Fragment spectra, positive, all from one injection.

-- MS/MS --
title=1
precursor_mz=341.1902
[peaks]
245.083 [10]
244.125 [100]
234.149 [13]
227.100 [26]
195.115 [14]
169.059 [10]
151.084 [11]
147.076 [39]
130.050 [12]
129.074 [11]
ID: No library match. Tentative formulas, best first: C17H29N2O3S+, score 0.67. If right, neutral C17H28N2O3S, [M+H]+. If C17H29N2O3S+: fragments: 234.149 C14H20NO2+, 169.059 C7H9N2O3+, 147.076 C5H11N2O3+, 130.050 C5H8NO3+, 129.074 C7H13S+. tR 2.1 min.

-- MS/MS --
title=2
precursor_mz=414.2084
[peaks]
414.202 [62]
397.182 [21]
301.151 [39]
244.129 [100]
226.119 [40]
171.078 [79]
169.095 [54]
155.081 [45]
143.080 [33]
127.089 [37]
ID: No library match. No confident formula. Precursor loses NH3 to 397.182. tR 3.8 min.

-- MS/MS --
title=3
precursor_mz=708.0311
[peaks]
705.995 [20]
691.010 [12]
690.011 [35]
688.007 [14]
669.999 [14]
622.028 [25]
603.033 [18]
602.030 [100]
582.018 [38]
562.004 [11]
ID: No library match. No confident formula. Precursor loses NH3 to 691.010, C3H2O3 to 622.028. tR 0.8 min.

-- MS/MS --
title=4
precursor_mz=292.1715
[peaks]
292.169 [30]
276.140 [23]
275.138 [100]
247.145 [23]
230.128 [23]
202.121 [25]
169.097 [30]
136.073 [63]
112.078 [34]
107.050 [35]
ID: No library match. No confident formula. tR 3.4 min.

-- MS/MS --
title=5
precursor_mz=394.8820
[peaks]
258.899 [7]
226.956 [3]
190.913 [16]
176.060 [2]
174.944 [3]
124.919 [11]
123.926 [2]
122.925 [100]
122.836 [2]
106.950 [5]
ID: Reads as inorganic or metal-containing ion. tR 0.9 min.

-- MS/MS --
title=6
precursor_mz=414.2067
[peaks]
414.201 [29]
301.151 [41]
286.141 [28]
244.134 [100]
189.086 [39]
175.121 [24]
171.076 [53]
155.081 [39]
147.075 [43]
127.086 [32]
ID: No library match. Tentative formulas, best first: C19H32N3O5S+, score 0.10. Fragments with one fitting formula: 147.075 C5H11N2O3+. tR 2.6 min.

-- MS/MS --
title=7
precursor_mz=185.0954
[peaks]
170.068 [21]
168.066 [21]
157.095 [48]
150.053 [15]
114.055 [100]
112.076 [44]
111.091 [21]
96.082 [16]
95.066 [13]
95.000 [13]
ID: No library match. No confident formula. tR 3.8 min.

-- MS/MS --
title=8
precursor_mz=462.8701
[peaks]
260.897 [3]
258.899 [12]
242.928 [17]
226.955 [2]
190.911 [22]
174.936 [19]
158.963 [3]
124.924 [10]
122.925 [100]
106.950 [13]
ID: Reads as inorganic or metal-containing ion. tR 0.9 min.

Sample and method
Species named by the depositors: Colostethus panamansis
Acquired on: maXis
Study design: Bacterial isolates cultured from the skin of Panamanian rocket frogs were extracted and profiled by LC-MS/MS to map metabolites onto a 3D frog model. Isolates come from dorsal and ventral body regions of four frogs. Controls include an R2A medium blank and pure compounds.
Run details: setting: dorsal skin; extract: ethyl acetate; medium: R2A broth
Project: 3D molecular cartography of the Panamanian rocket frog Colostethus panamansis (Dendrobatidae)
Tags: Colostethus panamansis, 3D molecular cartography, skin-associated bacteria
